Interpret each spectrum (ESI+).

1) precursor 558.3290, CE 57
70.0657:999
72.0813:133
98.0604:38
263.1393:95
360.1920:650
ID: Likely CC(C)C(N)C(=O)NC(C(=O)N1CCCC1C(=O)N1CCCC1C(=O)NC(Cc1ccccc1)C(=O)O)C(C)C or a close isomer (C29H43N5O6, [M+H]+). Class: Polypeptides. (p = 0.78). Observed at 2.2 min.
Ranked candidates for C29H43N5O6 [M+H]+: CC(C)C(N)C(=O)NC(C(=O)N1CCCC1C(=O)N1CCCC1C(=O)NC(Cc1ccccc1)C(=O)O)C(C)C, p=78% | not listed, p=22%
Assigned peaks: 360.1920 C19H26N3O4+ | 263.1393 C14H19N2O3+ | 72.0813 C4H10N+ | 70.0657 C4H8N+

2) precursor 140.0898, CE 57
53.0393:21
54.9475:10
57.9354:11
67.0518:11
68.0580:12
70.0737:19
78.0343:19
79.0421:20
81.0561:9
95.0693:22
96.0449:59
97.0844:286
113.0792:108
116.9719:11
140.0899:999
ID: Ion formula probably C7H11N2O+. The selected precursor is its M+1 isotope peak. Observed at 2.1 min.

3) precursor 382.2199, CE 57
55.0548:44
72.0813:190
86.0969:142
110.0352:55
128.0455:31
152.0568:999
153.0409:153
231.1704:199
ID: Fragments with one fitting formula: 110.0352 C4H4N3O+, 86.0969 C5H12N+, 72.0813 C4H10N+. Observed at 2.2 min.

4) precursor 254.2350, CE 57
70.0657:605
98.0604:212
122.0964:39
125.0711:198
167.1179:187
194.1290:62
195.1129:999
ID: Unassigned. The spectrum may be mixed. Observed at 2.3 min.

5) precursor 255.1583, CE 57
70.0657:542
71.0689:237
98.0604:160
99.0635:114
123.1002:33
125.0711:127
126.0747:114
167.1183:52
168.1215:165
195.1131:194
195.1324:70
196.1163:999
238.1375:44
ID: Fragments with one fitting formula: 70.0657 C4H8N+. Commonly read as 70.0657 (proline immonium), though other structures fit. The spectrum may be mixed. Observed at 2.3 min.

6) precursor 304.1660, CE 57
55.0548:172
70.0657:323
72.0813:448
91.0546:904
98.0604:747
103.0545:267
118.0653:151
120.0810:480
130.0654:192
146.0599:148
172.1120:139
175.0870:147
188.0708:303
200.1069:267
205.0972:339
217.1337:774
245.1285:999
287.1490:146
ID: Ion formula probably C16H22N3O3+. Another ion of the same compound would help confirm this. (p = 0.89) The spectrum may be mixed. Observed at 2.2 min.
Assigned peaks: 245.1285 C14H17N2O2+ (loss of C2H5NO) | 217.1337 C13H17N2O+ (loss of C3H5NO2) | 205.0972 C11H13N2O2+ (loss of C5H9NO) | 200.1069 C13H14NO+ | 188.0708 C11H10NO2+ | 175.0870 C10H11N2O+ | 172.1120 C12H14N+ | 146.0599 C9H8NO+ | 130.0654 C9H8N+ | 120.0810 C8H10N+ | 118.0653 C8H8N+ | 103.0545 C8H7+ | 98.0604 C5H8NO+ | 91.0546 C7H7+ | 72.0813 C4H10N+ | 70.0657 C4H8N+ | 55.0548 C4H7+

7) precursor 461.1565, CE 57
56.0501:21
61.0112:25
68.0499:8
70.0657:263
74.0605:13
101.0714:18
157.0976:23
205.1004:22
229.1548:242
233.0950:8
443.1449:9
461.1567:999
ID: Fragments with one fitting formula: 157.0976 C7H13N2O2+, 101.0714 C4H9N2O+, 70.0657 C4H8N+, 56.0501 C3H6N+. Commonly read as 70.0657 (proline immonium), though other structures fit. Ranked ion formulas (unconfirmed): C23H29N2O4S2+ 0.48; C15H25N8O7S+ 0.16. Observed at 2.3 min.

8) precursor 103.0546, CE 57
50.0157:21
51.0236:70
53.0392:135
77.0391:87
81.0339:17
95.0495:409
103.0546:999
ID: The ion is C8H7+. Observed at 2.3 min.

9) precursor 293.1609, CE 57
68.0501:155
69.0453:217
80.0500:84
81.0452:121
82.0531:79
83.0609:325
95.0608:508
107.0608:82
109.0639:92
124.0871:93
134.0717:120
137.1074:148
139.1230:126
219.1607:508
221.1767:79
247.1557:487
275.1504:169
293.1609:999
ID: The ion is C14H21N4O3+. Class: Carboxylic acids and derivatives. A better scan would help confirm this. (p = 0.97). Observed at 2.3 min.
Assigned peaks: 293.1609 C14H21N4O3+ (precursor) | 275.1504 C14H19N4O2+ (loss of H2O) | 247.1557 C13H19N4O+ (loss of CH2O2) | 221.1767 C12H21N4+ (loss of C2O3) | 219.1607 C12H19N4+ (loss of C2H2O3) | 139.1230 C8H15N2+ | 137.1074 C8H13N2+ | 134.0717 C7H8N3+ | 124.0871 C6H10N3+ | 109.0639 C5H7N3+• | 107.0608 C6H7N2+ | 95.0608 C5H7N2+ | 83.0609 C4H7N2+ | 81.0452 C4H5N2+ | 80.0500 C5H6N+ | 69.0453 C3H5N2+ | 68.0501 C4H6N+

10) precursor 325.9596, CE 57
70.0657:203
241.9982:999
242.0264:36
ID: Fragments with one fitting formula: 70.0657 C4H8N+. Commonly read as 70.0657 (proline immonium), though other structures fit. Ranked ion formulas (unconfirmed): C6H11KNO8P2+ 0.12. Observed at 2.3 min.

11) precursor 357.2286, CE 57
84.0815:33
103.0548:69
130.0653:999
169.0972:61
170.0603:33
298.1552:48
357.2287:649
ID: Ion formula probably C20H29N4O2+. (p = 0.69). Observed at 2.1 min.
Assigned peaks: 357.2287 C20H29N4O2+ (precursor) | 298.1552 C17H20N3O2+ (loss of C3H9N) | 169.0972 C8H13N2O2+ | 130.0653 C9H8N+ | 103.0548 C8H7+

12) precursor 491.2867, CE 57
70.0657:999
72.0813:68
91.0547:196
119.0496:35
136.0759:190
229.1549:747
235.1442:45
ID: Ion formula probably C25H39N4O6+. (p = 0.89). Observed at 2.1 min.
Assigned peaks: 235.1442 C13H19N2O2+ | 229.1549 C11H21N2O3+ | 136.0759 C8H10NO+ | 91.0547 C7H7+ | 72.0813 C4H10N+ | 70.0657 C4H8N+

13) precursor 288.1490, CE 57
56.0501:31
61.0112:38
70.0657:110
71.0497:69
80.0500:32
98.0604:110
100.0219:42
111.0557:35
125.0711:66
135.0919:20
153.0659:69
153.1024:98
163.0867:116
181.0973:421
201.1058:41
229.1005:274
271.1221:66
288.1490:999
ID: Ion C11H22N5O2S+, likely [M+H]+ of C11H21N5O2S; structure open. (p = 0.85). Observed at 2.2 min.
Ranked candidates for C11H21N5O2S [M+H]+: CSCCC1NC(=O)C(CCCNC(=N)N)NC1=O (in silico), p=18% | not listed, p=82%
Assigned peaks: 288.1490 C11H22N5O2S+ (precursor) | 229.1005 C10H17N2O2S+ (loss of CH5N3) | 201.1058 C9H17N2OS+ (loss of C2H5N3O) | 181.0973 C9H13N2O2+ | 163.0867 C9H11N2O+ | 153.1024 C8H13N2O+ | 153.0659 C7H9N2O2+ | 135.0919 C8H11N2+ | 125.0711 C6H9N2O+ | 111.0557 C5H7N2O+ | 100.0219 C4H6NS+ | 98.0604 C5H8NO+ | 80.0500 C5H6N+ | 71.0497 C4H7O+ | 70.0657 C4H8N+ | 61.0112 C2H5S+ | 56.0501 C3H6N+

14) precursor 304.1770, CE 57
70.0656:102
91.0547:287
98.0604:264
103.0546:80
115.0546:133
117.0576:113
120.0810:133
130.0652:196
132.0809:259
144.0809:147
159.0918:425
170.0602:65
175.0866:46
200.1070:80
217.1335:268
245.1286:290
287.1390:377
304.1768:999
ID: Tentatively N=C(N)NCCCC1NC(=O)C(Cc2ccccc2)NC1=O or a related isomer (C15H21N5O2, [M+H]+). A better scan would help confirm this. (p = 0.65). Observed at 2.2 min.
Ranked candidates for C15H21N5O2 [M+H]+: N=C(N)NCCCC1NC(=O)C(Cc2ccccc2)NC1=O, p=65% | not listed, p=35%
Assigned peaks: 304.1768 C15H22N5O2+ (precursor) | 245.1286 C14H17N2O2+ (loss of CH5N3) | 217.1335 C13H17N2O+ (loss of C2H5N3O) | 200.1070 C13H14NO+ | 175.0866 C10H11N2O+ | 170.0602 C11H8NO+ | 159.0918 C10H11N2+ | 144.0809 C10H10N+ | 132.0809 C9H10N+ | 130.0652 C9H8N+ | 120.0810 C8H10N+ | 117.0576 C8H7N+• | 115.0546 C9H7+ | 103.0546 C8H7+ | 98.0604 C5H8NO+ | 91.0547 C7H7+ | 70.0656 C4H8N+

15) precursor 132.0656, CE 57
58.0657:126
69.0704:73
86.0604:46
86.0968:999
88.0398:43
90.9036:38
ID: Ion formula probably C5H10NO3+. Possibly formed in the source. Much of the strong signal is not assigned to this ion. The spectrum may be mixed. Observed at 2.3 min.

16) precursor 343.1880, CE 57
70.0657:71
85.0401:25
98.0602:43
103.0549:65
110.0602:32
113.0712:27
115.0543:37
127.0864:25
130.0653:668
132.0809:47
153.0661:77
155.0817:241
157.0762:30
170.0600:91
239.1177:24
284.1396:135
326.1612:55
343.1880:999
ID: Tentatively NC(N)=NCCCC1NC(=O)C(Cc2c[nH]c3ccccc23)NC1=O or a related isomer (C17H22N6O2, [M+H]+). Class: Indoles and derivatives. (p = 0.63). Observed at 2.2 min.
Ranked candidates for C17H22N6O2 [M+H]+: NC(N)=NCCCC1NC(=O)C(Cc2c[nH]c3ccccc23)NC1=O, p=63% | not listed, p=37%
Assigned peaks: 343.1880 C17H23N6O2+ (precursor) | 326.1612 C17H20N5O2+ (loss of NH3) | 284.1396 C16H18N3O2+ (loss of CH5N3) | 170.0600 C11H8NO+ | 157.0762 C10H9N2+ | 155.0817 C7H11N2O2+ | 153.0661 C7H9N2O2+ | 132.0809 C9H10N+ | 130.0653 C9H8N+ | 115.0543 C9H7+ | 113.0712 C5H9N2O+ | 110.0602 C6H8NO+ | 103.0549 C8H7+ | 98.0602 C5H8NO+ | 70.0657 C4H8N+

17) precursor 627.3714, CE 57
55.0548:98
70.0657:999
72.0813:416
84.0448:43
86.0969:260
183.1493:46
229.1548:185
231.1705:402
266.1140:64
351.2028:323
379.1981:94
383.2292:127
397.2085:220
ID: Ion formula probably C29H51N6O9+. This spectrum alone may not be enough to confirm it. (p = 0.75). Observed at 2.2 min.
Ranked candidates for C29H50N6O9 [M+H]+: CCC(C)C(NC(=O)C1CCCN1C(=O)C(N)C(C)C)C(=O)NC(C(=O)N1CCCC1C(=O)NC(C(=O)O)C(C)O)C(C)O, p=21% | CC(C)CC(NC(=O)C1CCCN1C(=O)C(N)C(C)C)C(=O)NC(C(=O)N1CCCC1C(=O)NC(C(=O)O)C(C)O)C(C)O (in silico), p=3% | not listed, p=76%
Assigned peaks: 397.2085 C18H29N4O6+ | 266.1140 C12H16N3O4+ | 231.1705 C11H23N2O3+ | 229.1548 C11H21N2O3+ | 183.1493 C10H19N2O+ | 86.0969 C5H12N+ | 84.0448 C4H6NO+ | 72.0813 C4H10N+ | 70.0657 C4H8N+ | 55.0548 C4H7+

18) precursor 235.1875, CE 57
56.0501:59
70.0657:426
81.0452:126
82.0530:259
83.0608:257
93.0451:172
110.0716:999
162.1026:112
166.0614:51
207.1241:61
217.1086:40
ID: Not annotated. The spectrum may be mixed. Observed at 2.1 min.

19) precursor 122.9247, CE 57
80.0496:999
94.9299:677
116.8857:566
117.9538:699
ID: Reads as inorganic or metal-containing ion. (p = 0.65). Observed at 2.3 min.

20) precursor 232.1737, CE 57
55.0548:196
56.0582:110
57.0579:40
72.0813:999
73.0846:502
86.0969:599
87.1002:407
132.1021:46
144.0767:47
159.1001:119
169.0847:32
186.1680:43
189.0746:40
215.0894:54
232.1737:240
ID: Tentatively H-Ile-Val-OH, CCC(C)C(N)C(=O)NC(C(=O)O)C(C)C or a related isomer (C11H22N2O3, [M+H]+). Class: Carboxylic acids and derivatives. The selected precursor is its M+1 isotope peak. (p = 0.54). Observed at 2.2 min.

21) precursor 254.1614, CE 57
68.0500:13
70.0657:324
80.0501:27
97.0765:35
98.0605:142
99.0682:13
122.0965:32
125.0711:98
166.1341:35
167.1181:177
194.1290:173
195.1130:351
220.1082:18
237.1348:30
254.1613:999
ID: Tentatively Verpacamide A, NC(N)=NCCCC1NC(=O)C2CCCN2C1=O or a related isomer (C11H19N5O2, [M+H]+). Class: Carboxylic acids and derivatives. (p = 0.68). Observed at 2.3 min.
Ranked candidates for C11H19N5O2 [M+H]+: Verpacamide A, NC(N)=NCCCC1NC(=O)C2CCCN2C1=O, p=68% | not listed, p=32%
Assigned peaks: 254.1613 C11H20N5O2+ (precursor) | 237.1348 C11H17N4O2+ (loss of NH3) | 195.1130 C10H15N2O2+ (loss of CH5N3) | 194.1290 C10H16N3O+ (loss of CH4N2O) | 167.1181 C9H15N2O+ (loss of C2H5N3O) | 166.1341 C9H16N3+ (loss of C2H4N2O2) | 125.0711 C6H9N2O+ | 122.0965 C8H12N+ | 98.0605 C5H8NO+ | 97.0765 C5H9N2+ | 80.0501 C5H6N+ | 70.0657 C4H8N+

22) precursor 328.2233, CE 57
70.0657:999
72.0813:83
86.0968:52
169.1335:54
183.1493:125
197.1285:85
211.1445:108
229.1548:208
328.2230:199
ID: Tentatively Diprotin B, CC(C)CC(NC(=O)C1CCCN1C(=O)C(N)C(C)C)C(=O)O or a related isomer (C16H29N3O4, [M+H]+). Class: Carboxylic acids and derivatives. (p = 0.52). Observed at 2.2 min.
Ranked candidates for C16H29N3O4 [M+H]+: Diprotin B, CC(C)CC(NC(=O)C1CCCN1C(=O)C(N)C(C)C)C(=O)O, p=30% | CCC(C)C(NC(=O)C1CCCN1C(=O)C(N)C(C)C)C(=O)O, p=11% | not listed, p=59%
Assigned peaks: 328.2230 C16H30N3O4+ (precursor) | 229.1548 C11H21N2O3+ (loss of C5H9NO) | 211.1445 C11H19N2O2+ | 197.1285 C10H17N2O2+ | 183.1493 C10H19N2O+ | 169.1335 C9H17N2O+ | 86.0968 C5H12N+ | 72.0813 C4H10N+ | 70.0657 C4H8N+

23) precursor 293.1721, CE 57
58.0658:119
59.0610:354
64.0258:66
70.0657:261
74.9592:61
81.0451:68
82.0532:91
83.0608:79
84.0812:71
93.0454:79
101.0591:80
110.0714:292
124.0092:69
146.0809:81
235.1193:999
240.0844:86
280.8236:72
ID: Ranked ion formulas (unconfirmed): C13H21N6O2+ 0.58. If right, neutral C13H20N6O2, [M+H]+. If C13H21N6O2+: assigned ions: 235.1193 C11H15N4O2+, 110.0714 C5H8N3+, 101.0591 C5H9O2+, 93.0454 C5H5N2+, 84.0812 C5H10N+, 83.0608 C4H7N2+, 81.0451 C4H5N2+, 70.0657 C4H8N+, 59.0610 C2H7N2+, 58.0658 C3H8N+. Observed at 2.2 min.

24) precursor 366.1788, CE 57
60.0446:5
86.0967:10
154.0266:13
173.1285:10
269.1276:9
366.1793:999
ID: Tentatively Leu-Val-Pro, CC(C)CC(N)C(=O)NC(C(=O)N1CCCC1C(=O)O)C(C)C or a related isomer (C16H29N3O4, [M+K]+). Class: Carboxylic acids and derivatives. Another ion of the same compound would help confirm this. (p = 0.51). Observed at 2.3 min.
Assigned peaks: 366.1793 C16H29KN3O4+ (precursor) | 269.1276 C11H22KN2O3+ (loss of C5H7NO) | 173.1285 C8H17N2O2+ | 154.0266 C5H9KNO2+ | 86.0967 C5H12N+ | 60.0446 C2H6NO+

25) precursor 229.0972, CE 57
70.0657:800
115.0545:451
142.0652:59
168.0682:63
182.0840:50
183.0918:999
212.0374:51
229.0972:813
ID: Ion C13H13N2O2+, likely [M+H]+ of C13H12N2O2; structure open. (p = 0.86). Observed at 2.2 min.
Ranked candidates for C13H12N2O2 [M+H]+: CC1=NC(C(=O)O)Cc2c1[nH]c1ccccc21, p=31% | not listed, p=69%
Assigned peaks: 229.0972 C13H13N2O2+ (precursor) | 183.0918 C12H11N2+ (loss of CH2O2) | 142.0652 C10H8N+ (loss of C3H5NO2) | 115.0545 C9H7+ | 70.0657 C4H8N+

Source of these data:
Acquired on: Thermo Q Exactive HF hybrid Orbitrap
Run type: medium control
Material: bacterial growth medium
Dose: 20 µM
Treatment: vehicle (DMSO)
Medium: Brain Heart Infusion
This injection: factor: DMSO2
Title: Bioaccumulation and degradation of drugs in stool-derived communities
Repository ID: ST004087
